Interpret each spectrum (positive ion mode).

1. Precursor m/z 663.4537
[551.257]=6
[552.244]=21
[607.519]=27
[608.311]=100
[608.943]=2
Ion formula C42H64O4P+; adduct and structure open. This scan alone may not settle the call. Much of the strong signal is not assigned to this ion. Eluted at 1265 s.

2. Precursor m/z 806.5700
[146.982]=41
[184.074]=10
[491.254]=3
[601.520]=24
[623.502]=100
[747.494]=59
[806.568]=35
Probably PC 36:3, C44H82NO8P, as [M+Na]+. Eluted at 1167 s.
Fragment ions: 146.982 = C2H5NaO4P+ | 601.520 = C39H69O4+ | 747.494 = C41H73NaO8P+ (C3H9N lost) | 806.568 = precursor

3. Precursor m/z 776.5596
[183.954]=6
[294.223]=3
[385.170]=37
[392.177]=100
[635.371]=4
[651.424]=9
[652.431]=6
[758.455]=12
A weak lead: PE 40:5, C45H80NO8P, [M+H-H2O]+. Eluted at 1291 s.

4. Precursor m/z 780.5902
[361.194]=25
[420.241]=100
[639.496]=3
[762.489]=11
A weak lead: PE 40:3, C45H84NO8P, [M+H-H2O]+. This scan alone may not settle the call. Eluted at 1381 s.
Fragment ions: 420.241 = C24H37O4P+•

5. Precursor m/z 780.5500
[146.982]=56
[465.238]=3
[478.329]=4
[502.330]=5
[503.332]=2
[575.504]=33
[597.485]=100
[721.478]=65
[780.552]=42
Ion C42H80NNaO8P+, likely [M+Na]+ of C42H80NO8P; structure open. Eluted at 1139 s.
Fragment ions: 146.982 = C2H5NaO4P+ | 502.330 = C26H49NO6P+ | 575.504 = C37H67O4+ | 721.478 = C39H71NaO8P+ (C3H9N lost) | 780.552 = precursor

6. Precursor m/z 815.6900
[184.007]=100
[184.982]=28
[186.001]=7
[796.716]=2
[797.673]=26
A weak lead: SM 42:2;O2, C47H93N2O6P, [M+H]+. The selected precursor is its M+2 isotope peak. Eluted at 1389 s.

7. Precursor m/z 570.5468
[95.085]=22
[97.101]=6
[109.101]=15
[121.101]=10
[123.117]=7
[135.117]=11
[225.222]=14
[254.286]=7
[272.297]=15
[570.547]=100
Best ion formula, uncertain: C35H72NO4+. This scan alone may not settle the call. Eluted at 1352 s.
Fragment ions: 95.085 = C7H11+ | 97.101 = C7H13+ | 109.101 = C8H13+ | 121.101 = C9H13+ | 123.117 = C9H15+ | 135.117 = C10H15+ | 225.222 = C15H29O+ | 570.547 = precursor

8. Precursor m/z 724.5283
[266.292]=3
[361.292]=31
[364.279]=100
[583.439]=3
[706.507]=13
Best ion formula, uncertain: C41H75NO7P+. This scan alone may not settle the call. Eluted at 1210 s.

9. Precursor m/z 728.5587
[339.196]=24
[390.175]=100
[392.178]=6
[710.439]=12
Ion formula C41H79NO7P+; adduct and structure open. This scan alone may not settle the call. Eluted at 1313 s.

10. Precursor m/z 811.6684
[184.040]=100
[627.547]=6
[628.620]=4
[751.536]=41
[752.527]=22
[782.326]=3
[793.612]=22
Ion C47H92N2O6P+, likely [M+H]+ of C47H91N2O6P; structure open. This scan alone may not settle the call. Eluted at 1356 s.
Fragment ions: 184.040 = C11H6NO2+ | 627.547 = C38H76O4P+ (C9H16N2O2 lost)

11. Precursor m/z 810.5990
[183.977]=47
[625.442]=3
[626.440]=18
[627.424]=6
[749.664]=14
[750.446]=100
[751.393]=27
Ion formula C46H85NO8P+; adduct and structure open. This scan alone may not settle the call. Much of the strong signal is not assigned to this ion. Eluted at 1263 s.

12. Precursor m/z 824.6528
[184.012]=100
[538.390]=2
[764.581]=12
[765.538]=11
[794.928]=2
Best ion formula, uncertain: C48H91NO7P+. This scan alone may not settle the call. Eluted at 1386 s.

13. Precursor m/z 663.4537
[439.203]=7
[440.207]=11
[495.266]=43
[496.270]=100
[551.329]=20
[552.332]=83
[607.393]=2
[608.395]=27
[M+H]+ of C42H63O4P, probably Tris(2,4-di-tert-butylphenyl)phosphate, CC(C)(C)c1ccc(OP(=O)(Oc2ccc(C(C)(C)C)cc2C(C)(C)C)Oc2ccc(C(C)(C)C)cc2C(C)(C)C)c(C(C)(C)C)c1. Eluted at 1265 s.

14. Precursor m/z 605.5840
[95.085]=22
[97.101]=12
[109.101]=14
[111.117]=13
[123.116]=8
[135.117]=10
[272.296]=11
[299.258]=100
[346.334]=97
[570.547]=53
Neutral losses: H2O + NH3 to 570.547. Small ions: 135.117 C10H15+, 111.117 C8H15+, 109.101 C8H13+, 97.101 C7H13+, 95.085 C7H11+. Eluted at 1351 s.

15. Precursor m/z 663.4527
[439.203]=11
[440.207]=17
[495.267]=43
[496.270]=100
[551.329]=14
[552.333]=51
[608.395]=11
[M+H]+ of C42H63O4P, probably Tris(2,4-di-tert-butylphenyl)phosphate, CC(C)(C)c1ccc(OP(=O)(Oc2ccc(C(C)(C)C)cc2C(C)(C)C)Oc2ccc(C(C)(C)C)cc2C(C)(C)C)c(C(C)(C)C)c1. Eluted at 1256 s.

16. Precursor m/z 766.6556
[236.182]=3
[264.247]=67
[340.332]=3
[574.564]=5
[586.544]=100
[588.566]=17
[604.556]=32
Ion formula C46H88NO7+; adduct and structure open. This scan alone may not settle the call. Eluted at 1407 s.

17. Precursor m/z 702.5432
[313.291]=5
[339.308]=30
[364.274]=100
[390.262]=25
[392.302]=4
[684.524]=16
Ion formula C39H77NO7P+; adduct and structure open. This scan alone may not settle the call. Eluted at 1302 s.

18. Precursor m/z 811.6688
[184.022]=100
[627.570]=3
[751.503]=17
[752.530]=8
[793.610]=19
Best ion formula, uncertain: C47H92N2O6P+. This scan alone may not settle the call. Much of the strong signal is not assigned to this ion. Eluted at 1345 s.

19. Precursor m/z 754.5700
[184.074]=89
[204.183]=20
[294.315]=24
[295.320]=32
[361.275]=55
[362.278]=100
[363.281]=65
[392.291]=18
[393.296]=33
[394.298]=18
Unassigned. Eluted at 1306 s.

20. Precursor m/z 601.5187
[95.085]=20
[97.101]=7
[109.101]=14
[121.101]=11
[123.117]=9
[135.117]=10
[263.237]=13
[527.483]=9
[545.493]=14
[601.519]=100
Best ion formula, uncertain: C39H69O4+. Eluted at 1342 s.
Fragment ions: 95.085 = C7H11+ | 97.101 = C7H13+ | 109.101 = C8H13+ | 121.101 = C9H13+ | 123.117 = C9H15+ | 135.117 = C10H15+ | 263.237 = C18H31O+ | 527.483 = C36H63O2+ (C3H6O2 lost) | 545.493 = C36H65O3+ (C3H4O lost) | 601.519 = precursor

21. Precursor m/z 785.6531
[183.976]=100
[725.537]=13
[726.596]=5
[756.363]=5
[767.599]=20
Best ion formula, uncertain: C45H90N2O6P+. This scan alone may not settle the call. Eluted at 1362 s.

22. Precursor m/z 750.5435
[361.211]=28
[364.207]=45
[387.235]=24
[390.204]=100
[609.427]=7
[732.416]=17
A weak lead: PE 38:4, C43H78NO8P, [M+H-H2O]+. Eluted at 1211 s.
Fragment ions: 364.207 = C27H26N+ | 390.204 = C18H33NO6P+ | 609.427 = C35H62O6P+ (C8H15NO lost)

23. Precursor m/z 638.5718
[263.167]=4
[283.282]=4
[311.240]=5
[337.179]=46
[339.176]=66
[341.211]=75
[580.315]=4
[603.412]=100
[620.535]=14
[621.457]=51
Ion formula C39H76NO5+; adduct and structure open. This scan alone may not settle the call. Eluted at 1404 s.

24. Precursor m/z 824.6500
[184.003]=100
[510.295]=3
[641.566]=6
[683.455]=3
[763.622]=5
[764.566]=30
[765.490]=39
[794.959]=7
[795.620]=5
Ion C48H91NO7P+, likely [M+H]+ of C48H90NO7P; structure open. This scan alone may not settle the call. Eluted at 1360 s.
Fragment ions: 641.566 = C46H73O+ (C2H18NO6P lost)

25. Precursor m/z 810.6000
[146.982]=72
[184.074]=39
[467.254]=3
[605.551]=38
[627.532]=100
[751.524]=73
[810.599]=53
Ion formula C44H86NNaO8P+; adduct and structure open. This scan alone may not settle the call. Eluted at 1318 s.
Fragment ions: 146.982 = C2H5NaO4P+ | 605.551 = C39H73O4+ | 627.532 = C39H72NaO4+ (C5H14NO4P lost) | 751.524 = C41H77NaO8P+ (C3H9N lost) | 810.599 = precursor

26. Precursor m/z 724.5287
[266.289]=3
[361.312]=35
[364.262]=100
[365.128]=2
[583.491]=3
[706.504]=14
Best ion formula, uncertain: C41H75NO7P+. Eluted at 1200 s.
Fragment ions: 361.312 = C24H41O2+ | 364.262 = C18H39NO4P+

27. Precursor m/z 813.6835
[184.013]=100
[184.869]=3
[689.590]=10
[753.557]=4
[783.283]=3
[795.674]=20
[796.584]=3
Best ion formula, uncertain: C47H94N2O6P+. This scan alone may not settle the call. Eluted at 1381 s.
Fragment ions: 795.674 = C47H92N2O5P+ (H2O lost)

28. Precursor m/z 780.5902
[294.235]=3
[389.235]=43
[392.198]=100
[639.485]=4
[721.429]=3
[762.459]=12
Ion formula C45H83NO7P+; adduct and structure open. Likely class: Glycerophospholipids. This scan alone may not settle the call. Eluted at 1363 s.
Fragment ions: 389.235 = C26H31NO2+• | 392.198 = C21H31NO4P+

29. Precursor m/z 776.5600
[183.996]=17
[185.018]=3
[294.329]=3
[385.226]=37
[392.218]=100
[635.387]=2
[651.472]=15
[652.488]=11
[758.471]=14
Best ion formula, uncertain: C45H79NO7P+. This scan alone may not settle the call. Eluted at 1282 s.

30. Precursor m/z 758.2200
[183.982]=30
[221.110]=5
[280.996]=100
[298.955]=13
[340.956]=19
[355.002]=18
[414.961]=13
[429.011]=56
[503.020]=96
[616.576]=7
Reads as siloxane background ion. This scan alone may not settle the call. Eluted at 1354 s.

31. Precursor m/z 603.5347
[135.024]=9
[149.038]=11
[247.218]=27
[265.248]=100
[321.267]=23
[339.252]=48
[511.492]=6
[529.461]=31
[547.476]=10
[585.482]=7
Best ion formula, uncertain: C39H71O4+. Much of the strong signal is not assigned to this ion. Eluted at 1396 s.

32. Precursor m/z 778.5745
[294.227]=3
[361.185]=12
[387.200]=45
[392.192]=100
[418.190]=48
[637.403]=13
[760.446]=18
Ion formula C45H81NO7P+; adduct and structure open. This scan alone may not settle the call. Eluted at 1311 s.

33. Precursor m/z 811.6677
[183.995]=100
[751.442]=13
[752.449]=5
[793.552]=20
Probably SM 42:3;O2, C47H91N2O6P, as [M+H]+. This scan alone may not settle the call. Eluted at 1335 s.

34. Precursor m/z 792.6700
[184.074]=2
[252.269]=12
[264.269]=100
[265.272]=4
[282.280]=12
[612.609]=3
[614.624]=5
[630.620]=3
Probably HexCer 42:2;O2, C48H91NO8, as [M+H-H2O]+. Eluted at 1403 s.
Fragment ions: 252.269 = C17H34N+ | 264.269 = C18H34N+ | 282.280 = C18H36NO+ | 614.624 = C42H80NO+ (C6H10O6 lost)

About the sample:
Organism: Homo sapiens
Mass spectrometer: LTQ Velos ETD
Material: blood plasma
Clinical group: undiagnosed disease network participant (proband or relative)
Method: LC-MS/MS lipidomics positive mode
Project: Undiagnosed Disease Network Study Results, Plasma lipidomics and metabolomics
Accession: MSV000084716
